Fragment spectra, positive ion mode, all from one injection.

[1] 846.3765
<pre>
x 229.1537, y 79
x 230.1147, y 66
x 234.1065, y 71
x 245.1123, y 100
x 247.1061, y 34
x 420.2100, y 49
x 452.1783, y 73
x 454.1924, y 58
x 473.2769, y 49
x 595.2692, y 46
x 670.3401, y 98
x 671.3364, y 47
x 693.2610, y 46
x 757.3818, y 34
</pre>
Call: Precursor loses C6H8O6 to 670.3401. Retention time: 6.3 min.

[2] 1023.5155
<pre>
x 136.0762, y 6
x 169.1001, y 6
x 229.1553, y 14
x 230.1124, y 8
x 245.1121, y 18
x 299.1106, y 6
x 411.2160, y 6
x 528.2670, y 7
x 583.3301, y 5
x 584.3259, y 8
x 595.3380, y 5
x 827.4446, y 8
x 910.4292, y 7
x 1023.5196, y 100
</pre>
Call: Fragments with one fitting formula: 169.1001 C13H13+, 136.0762 C8H10NO+. Retention time: 7.3 min.

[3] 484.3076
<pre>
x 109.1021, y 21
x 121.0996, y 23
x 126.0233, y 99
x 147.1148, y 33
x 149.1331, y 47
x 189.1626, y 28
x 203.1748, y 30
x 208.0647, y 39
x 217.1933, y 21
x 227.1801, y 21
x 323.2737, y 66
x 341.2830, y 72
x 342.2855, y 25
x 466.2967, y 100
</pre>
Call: Taurolithocholic acid, CC(CCC(=O)NCCS(=O)(=O)O)C1CCC2C3CCC4CC(O)CCC4(C)C3CCC12C or a close isomer (C26H45NO5S, [M+H]+). Retention time: 9.7 min.

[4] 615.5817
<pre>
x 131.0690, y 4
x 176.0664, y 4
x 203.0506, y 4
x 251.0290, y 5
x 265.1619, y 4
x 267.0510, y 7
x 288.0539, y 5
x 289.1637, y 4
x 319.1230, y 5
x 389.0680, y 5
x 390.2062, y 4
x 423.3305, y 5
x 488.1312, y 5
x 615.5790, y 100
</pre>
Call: Best ion formula, uncertain: C38H76N2NaO2+. This ion alone may not settle the call. Retention time: 11.4 min.

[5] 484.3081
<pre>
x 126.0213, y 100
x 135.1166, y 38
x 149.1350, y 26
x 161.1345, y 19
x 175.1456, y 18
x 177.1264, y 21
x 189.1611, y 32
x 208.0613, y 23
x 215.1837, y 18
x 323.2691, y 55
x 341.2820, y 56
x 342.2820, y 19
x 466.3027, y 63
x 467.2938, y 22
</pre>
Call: Fragments with one fitting formula: 135.1166 C10H15+. Retention time: 13.2 min.

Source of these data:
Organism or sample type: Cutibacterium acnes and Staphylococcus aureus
MS platform: maXis
Study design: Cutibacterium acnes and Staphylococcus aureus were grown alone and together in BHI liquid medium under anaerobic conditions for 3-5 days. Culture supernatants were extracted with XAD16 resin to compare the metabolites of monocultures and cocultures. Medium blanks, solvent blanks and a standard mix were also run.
Run details: medium: BHI liquid medium; setting: anaerobic culture; material: culture supernatant XAD16 extract; method: C18 reversed phase, ESI positive, maXis Q-TOF; strain: KPA171202 and JE2; treatment: coculture
Project: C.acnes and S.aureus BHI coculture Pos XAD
